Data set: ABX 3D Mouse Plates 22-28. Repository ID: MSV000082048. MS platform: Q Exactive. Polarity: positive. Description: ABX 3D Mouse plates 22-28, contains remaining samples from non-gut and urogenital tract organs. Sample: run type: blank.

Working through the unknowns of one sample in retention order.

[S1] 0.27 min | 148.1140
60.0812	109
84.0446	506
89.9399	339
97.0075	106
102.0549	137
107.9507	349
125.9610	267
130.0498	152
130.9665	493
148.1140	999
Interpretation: No confident formula. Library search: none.

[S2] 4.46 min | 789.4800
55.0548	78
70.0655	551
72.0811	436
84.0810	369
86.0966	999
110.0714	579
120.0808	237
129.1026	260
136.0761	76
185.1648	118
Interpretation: No confident formula. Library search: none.

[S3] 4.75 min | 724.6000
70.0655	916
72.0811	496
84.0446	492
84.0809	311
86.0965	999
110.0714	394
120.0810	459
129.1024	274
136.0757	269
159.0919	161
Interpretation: No confident formula. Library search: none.

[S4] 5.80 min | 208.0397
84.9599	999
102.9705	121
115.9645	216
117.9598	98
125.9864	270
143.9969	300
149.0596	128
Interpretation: Likely calcium adduct ion: CaC7H10N3O2+. (p = 0.80)

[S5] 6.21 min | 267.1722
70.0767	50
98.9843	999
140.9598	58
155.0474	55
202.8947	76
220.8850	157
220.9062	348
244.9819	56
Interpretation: Tentatively Tributyl phosphate, CCCCOP(=O)(OCCCC)OCCCC or a related isomer (C12H27O4P, [M+H]+). Class: Organic phosphoric acids and derivatives. (p = 0.64).
Structure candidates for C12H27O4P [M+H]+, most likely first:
Tributyl phosphate, CCCCOP(=O)(OCCCC)OCCCC: 48%
Triisobutyl phosphate, CC(C)COP(=O)(OCC(C)C)OCC(C)C: 4%
other: 48%
Peaks:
98.9843 H4O4P+
155.0474 C4H12O4P+

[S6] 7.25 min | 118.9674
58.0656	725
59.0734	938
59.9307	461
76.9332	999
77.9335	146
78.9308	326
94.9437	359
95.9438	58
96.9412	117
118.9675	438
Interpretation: Reads as inorganic or metal-containing ion. (p = 0.80)

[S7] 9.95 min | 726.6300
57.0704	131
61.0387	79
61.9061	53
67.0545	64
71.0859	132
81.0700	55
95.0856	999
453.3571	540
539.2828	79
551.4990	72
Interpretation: No confident formula. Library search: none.
